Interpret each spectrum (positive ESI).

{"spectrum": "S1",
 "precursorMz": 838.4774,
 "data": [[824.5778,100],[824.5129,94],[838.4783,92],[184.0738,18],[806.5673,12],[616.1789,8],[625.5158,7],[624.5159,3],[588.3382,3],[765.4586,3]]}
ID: Ion formula probably C48H69KN3O7+. Another ion of the same compound would help confirm this. Some main peaks are unassigned, so the spectrum may be mixed. Retention 5.4 min.

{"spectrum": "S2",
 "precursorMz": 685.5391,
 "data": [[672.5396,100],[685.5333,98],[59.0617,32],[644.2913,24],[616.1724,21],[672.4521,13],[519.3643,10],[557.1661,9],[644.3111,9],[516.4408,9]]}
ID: Ion formula probably C38H73N2O8+. Another ion of the same compound would help confirm this. Some main peaks are unassigned, so the spectrum may be mixed. Retention 5.2 min.

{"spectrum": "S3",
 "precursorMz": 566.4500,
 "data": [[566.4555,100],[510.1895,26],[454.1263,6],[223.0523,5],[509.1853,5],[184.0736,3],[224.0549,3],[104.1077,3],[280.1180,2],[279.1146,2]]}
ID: Ion formula probably C30H65NO6P+. Retention 4.9 min.

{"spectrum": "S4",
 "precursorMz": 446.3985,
 "data": [[428.3893,100,"C29H50NO+ loss of H2O"],[446.3978,52,"precursor"],[139.0736,23],[425.3336,22],[307.3004,21,"C21H39O+ loss of C8H13NO"],[350.3367,15],[289.2923,15],[425.3641,12],[203.1044,11],[165.0926,10]]}
ID: Ion formula probably C29H52NO2+. Retention 5.1 min.

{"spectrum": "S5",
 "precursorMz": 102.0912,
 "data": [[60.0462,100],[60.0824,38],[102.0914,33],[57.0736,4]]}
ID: Ion formula probably C5H12NO+. Retention 5.5 min.

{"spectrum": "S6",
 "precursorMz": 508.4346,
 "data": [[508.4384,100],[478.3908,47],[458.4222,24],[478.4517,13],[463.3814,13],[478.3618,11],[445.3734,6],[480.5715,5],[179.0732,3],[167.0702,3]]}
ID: Formula candidates: C31H58NO4+ 0.44. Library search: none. Retention 5.0 min.

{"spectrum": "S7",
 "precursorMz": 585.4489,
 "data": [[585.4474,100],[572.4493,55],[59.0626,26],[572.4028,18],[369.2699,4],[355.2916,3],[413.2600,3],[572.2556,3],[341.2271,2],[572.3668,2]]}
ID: The ion is C32H61N2O7+. Another ion of the same compound would help confirm this. Retention 4.2 min.

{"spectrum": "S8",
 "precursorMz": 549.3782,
 "data": [[549.3758,100,"precursor"],[544.4203,45],[383.2794,38],[355.2469,31],[355.2842,31],[507.2650,6],[489.2575,5],[544.3358,5],[405.2594,4,"C22H38NaO5+ loss of C8H16O2"],[173.1148,2]]}
ID: The ion is C30H54NaO7+. Another ion of the same compound would help confirm this. Retention 4.1 min.

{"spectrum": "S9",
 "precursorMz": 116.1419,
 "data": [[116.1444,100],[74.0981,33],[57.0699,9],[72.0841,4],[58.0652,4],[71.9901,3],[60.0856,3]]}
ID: By mass alone: 58.0652 C3H8N+, 57.0699 C4H9+. No formula scored well. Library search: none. Retention 5.1 min.

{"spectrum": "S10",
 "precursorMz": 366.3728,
 "data": [[366.3735,100,"precursor"],[340.3573,81,"C22H46NO+ loss of C2H2"],[349.3468,15,"C24H45O+ loss of NH3"],[331.3388,8,"C24H43+ loss of H2O + NH3"],[135.1160,4,"C10H15+"],[69.0714,3],[121.1013,3],[57.0728,3],[97.1028,3],[149.1324,3]]}
ID: Tentatively the lipid FA 24:1 amide (C24H47NO, [M+H]+). Retention 5.4 min.

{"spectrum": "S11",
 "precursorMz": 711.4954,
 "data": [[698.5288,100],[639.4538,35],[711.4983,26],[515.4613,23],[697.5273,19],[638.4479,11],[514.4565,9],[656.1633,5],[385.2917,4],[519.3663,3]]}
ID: Ion formula probably C40H72O8P+. Another ion of the same compound would help confirm this. Some main peaks are unassigned, so the spectrum may be mixed. Retention 5.2 min.

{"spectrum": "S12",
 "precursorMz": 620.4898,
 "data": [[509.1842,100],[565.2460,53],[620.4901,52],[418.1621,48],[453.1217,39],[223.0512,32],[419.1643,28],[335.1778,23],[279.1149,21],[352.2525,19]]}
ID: Ion formula probably C34H70NO6S+. A better scan would help confirm this. Some main peaks are unassigned, so the spectrum may be mixed. Retention 4.7 min.

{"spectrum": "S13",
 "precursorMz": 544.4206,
 "data": [[544.4208,100,"precursor"],[383.2788,82,"C22H39O5+ loss of C8H19NO2"],[355.2465,80,"C20H35O5+ loss of C10H23NO2"],[355.2833,54,"C21H39O4+ loss of C9H19NO3"],[526.4482,6],[155.1428,4,"C10H19O+"],[173.1178,3,"C9H17O3+"],[155.1065,3],[484.3976,3],[184.0722,3]]}
ID: Ion formula probably C30H58NO7+. Retention 4.1 min.

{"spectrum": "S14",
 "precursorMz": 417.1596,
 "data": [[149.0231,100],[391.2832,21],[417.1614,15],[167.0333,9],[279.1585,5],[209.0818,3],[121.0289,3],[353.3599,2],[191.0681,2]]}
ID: Formula candidates: C20H25N4O4S+ 0.26. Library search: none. Retention 5.2 min.

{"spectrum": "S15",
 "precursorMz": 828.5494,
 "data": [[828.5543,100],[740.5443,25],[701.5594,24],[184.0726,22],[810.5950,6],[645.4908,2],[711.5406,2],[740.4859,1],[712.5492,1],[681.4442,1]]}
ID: Ion formula probably C48H79NO8P+. A better scan would help confirm this. Retention 5.5 min.

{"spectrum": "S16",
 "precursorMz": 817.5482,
 "data": [[219.1743,100,"C15H23O+"],[817.5474,95,"precursor"],[564.3438,77,"C33H46N3O5+"],[723.5411,42],[782.5096,31,"C48H68N3O6+ loss of H2O + NH3"],[688.3958,29,"C40H54N3O7+ loss of C8H19N"],[632.3334,26,"C36H46N3O7+ loss of C12H27N"],[346.1764,24,"C18H24N3O4+"],[664.4669,20,"C40H62N3O5+ loss of C8H11NO2"],[540.4749,18]]}
ID: C48H73N4O7+; most likely C48H69N3O7 as [M+NH4]+. No structure assigned. Retention 5.3 min.
Possible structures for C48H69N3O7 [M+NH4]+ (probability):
CC(C)(C)c1cc(Cn2c(=O)n(Cc3cc(C(C)(C)C)c(O)c(C(C)(C)C)c3)c(=O)n(C(O)c3cc(C(C)(C)C)c(O)c(C(C)(C)C)c3)c2=O)cc(C(C)(C)C)c1O (in silico), p=0.12
CC(C)(C)c1cc(Cn2c(=O)n(Cc3cc(C(C)(C)C)c(O)c(C(C)(C)C)c3)c(=O)n(Cc3cc(C(C)(C)C)c(O)c(C(C)(C)CO)c3)c2=O)cc(C(C)(C)C)c1O (in silico), p=0.04
something else, p=0.84

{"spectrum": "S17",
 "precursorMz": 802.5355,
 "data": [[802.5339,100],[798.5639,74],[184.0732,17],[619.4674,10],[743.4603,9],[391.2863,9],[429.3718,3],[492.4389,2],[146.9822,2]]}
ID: Ion formula probably C44H78NNaO8P+. Retention 5.5 min.

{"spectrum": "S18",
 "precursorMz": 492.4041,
 "data": [[352.3563,100,"C23H46NO+ loss of C7H8O3"],[102.1276,34,"C6H16N+"],[419.2672,13],[363.1713,12],[475.2968,11],[307.1085,10],[350.3433,10,"C23H44NO+ loss of C7H10O3"],[251.0461,6],[447.3430,5],[172.9523,4]]}
ID: Ion formula probably C30H54NO4+. A better scan would help confirm this. Retention 5.3 min.

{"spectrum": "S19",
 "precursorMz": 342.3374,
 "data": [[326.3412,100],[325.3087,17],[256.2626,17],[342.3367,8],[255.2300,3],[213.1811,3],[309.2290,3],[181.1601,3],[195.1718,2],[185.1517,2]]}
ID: The ion is C21H44NO2+. Retention 4.1 min.

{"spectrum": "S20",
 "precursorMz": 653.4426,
 "data": [[469.3665,100,"C31H49O3+ loss of C9H12O4"],[653.4457,28,"precursor"],[119.0847,13,"C9H11+"],[469.3259,11],[453.3926,7,"C28H53O4+"],[494.4460,4],[453.3386,3]]}
ID: Ion formula probably C40H61O7+. Another ion of the same compound would help confirm this. Retention 5.5 min.

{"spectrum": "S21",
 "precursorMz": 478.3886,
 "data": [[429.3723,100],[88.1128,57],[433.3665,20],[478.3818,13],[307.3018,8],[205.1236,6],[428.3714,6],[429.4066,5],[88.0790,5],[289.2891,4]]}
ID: Ion formula probably C29H52NO4+. Retention 5.5 min.

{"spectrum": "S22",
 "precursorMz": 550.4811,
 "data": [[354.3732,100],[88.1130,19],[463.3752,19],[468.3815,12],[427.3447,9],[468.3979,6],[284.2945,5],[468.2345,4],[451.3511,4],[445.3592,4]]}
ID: By mass alone: 88.1130 C5H14N+. Formula candidates: C34H64NO4+ 0.34. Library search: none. Retention 5.1 min.

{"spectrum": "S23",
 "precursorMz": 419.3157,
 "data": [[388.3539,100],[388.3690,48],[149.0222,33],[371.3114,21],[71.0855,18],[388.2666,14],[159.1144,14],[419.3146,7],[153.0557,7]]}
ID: The ion is C26H43O4+. Another ion of the same compound would help confirm this. Retention 5.5 min.

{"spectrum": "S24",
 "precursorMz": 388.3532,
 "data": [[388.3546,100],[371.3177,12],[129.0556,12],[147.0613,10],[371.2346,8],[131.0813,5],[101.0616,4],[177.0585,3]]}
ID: By mass alone: 131.0813 C5H11N2O2+, 129.0556 C6H9O3+. No formula scored well. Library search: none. Retention 5.5 min.

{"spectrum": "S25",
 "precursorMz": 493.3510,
 "data": [[493.3497,100,"precursor"],[327.2528,74],[488.3935,16],[349.2354,7,"C19H34NaO4+ loss of C8H16O2"],[458.4218,3],[299.2227,2],[355.2834,2]]}
ID: Ion formula probably C27H50NaO6+. Retention 5.2 min.

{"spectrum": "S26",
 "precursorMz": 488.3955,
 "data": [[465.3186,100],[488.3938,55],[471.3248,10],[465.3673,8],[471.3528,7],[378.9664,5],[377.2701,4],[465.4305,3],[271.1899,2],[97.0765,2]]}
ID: Ion formula probably C27H54NO6+. The call may need more than this one scan. Some main peaks are unassigned, so the spectrum may be mixed. Retention 4.5 min.

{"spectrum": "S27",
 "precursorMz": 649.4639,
 "data": [[649.4677,100,"precursor"],[483.3685,19],[609.4722,14],[644.5091,11],[439.3792,8],[371.2412,5],[227.1270,4],[644.2988,3],[505.3535,3,"C28H50NaO6+ loss of C8H16O2"],[627.4805,2]]}
ID: C36H66NaO8+; most likely C36H66O8 as [M+Na]+. No structure assigned. Retention 5.1 min.

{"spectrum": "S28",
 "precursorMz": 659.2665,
 "data": [[510.1892,100,"C27H37KO3P2+•"],[659.2654,73,"precursor"],[622.3138,65],[454.1263,43,"C23H29KO3P2+•"],[509.1858,36],[453.1226,29],[223.0523,26],[566.2502,19,"C31H45KO3P2+•"],[279.1150,17],[280.1183,13]]}
ID: Ion formula probably C33H50KO7P2+. Retention 4.8 min.

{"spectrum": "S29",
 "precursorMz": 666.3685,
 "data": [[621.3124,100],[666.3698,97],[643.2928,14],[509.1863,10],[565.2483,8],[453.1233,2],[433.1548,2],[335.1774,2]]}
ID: Neutral losses: C2H7N to 621.3124. Formula candidates: C31H56NO14+ 0.27. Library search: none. Retention 4.7 min.

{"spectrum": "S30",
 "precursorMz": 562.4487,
 "data": [[562.4489,100,"precursor"],[560.4165,95],[352.2493,56,"C17H38NO4S+"],[334.2402,55,"C17H36NO3S+"],[355.2832,54,"C21H39O4+"],[544.4373,40,"C31H62NO4S+ loss of H2O"],[371.2426,34],[560.4512,27],[399.2726,27],[383.3156,26,"C23H43O4+ loss of C8H21NOS"]]}
ID: C31H64NO5S+; most likely C31H63NO5S as [M+H]+. No structure assigned. A better scan would help confirm this. Retention 4.3 min.
Possible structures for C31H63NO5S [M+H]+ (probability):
3-hydroxy-2-(tetradecanoylamino)heptadecane-1-sulfonic acid, CCCCCCCCCCCCCCC(O)C(CS(=O)(=O)O)NC(=O)CCCCCCCCCCCCC, p=0.23
3-hydroxy-2-(pentadecanoylamino)hexadecane-1-sulfonic acid, CCCCCCCCCCCCCCC(=O)NC(CS(=O)(=O)O)C(O)CCCCCCCCCCCCC, p=0.14
something else, p=0.63

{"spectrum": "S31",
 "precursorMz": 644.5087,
 "data": [[483.3685,100,"C28H51O6+ loss of C8H19NO2"],[644.5107,95,"precursor"],[609.4729,65,"C36H65O7+ loss of H2O + NH3"],[439.3786,43,"C27H51O4+"],[227.1282,28,"C12H19O4+"],[371.2438,27,"C20H35O6+"],[627.4849,9,"C36H67O8+ loss of NH3"],[485.3611,5],[189.1113,3],[540.4290,3]]}
ID: Ion formula probably C36H70NO8+. Retention 5.1 min.

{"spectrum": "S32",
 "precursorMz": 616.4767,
 "data": [[616.4758,100,"precursor"],[581.4401,65,"C34H61O7+ loss of H2O + NH3"],[455.3349,65,"C26H47O6+ loss of C8H19NO2"],[411.3460,50,"C25H47O4+"],[557.1619,50],[227.1265,35,"C12H19O4+"],[371.2437,29,"C20H35O6+"],[483.3696,23,"C28H51O6+ loss of C6H15NO2"],[599.4452,14],[383.2776,13,"C22H39O5+"]]}
ID: Ion formula probably C34H66NO8+. Retention 4.4 min.

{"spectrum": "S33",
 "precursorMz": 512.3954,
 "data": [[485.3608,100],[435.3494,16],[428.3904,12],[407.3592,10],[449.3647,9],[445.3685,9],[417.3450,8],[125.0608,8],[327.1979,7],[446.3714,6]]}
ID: The ion is C29H54NO6+. A better scan would help confirm this. Some main peaks are unassigned, so the spectrum may be mixed. Retention 5.1 min.

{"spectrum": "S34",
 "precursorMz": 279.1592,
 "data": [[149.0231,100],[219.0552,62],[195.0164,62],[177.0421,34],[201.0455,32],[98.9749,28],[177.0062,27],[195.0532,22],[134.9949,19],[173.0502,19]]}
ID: The ion is C16H23O4+. May be an in-source fragment. Some main peaks are unassigned, so the spectrum may be mixed. Retention 4.1 min.

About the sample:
Source: Mus musculus
Study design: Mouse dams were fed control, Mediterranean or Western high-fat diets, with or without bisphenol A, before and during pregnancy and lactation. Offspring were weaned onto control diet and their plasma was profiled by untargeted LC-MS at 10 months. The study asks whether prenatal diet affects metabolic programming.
Sample metadata: material: plasma; time: 10 months; treatment: maternal Western diet plus BPA
Data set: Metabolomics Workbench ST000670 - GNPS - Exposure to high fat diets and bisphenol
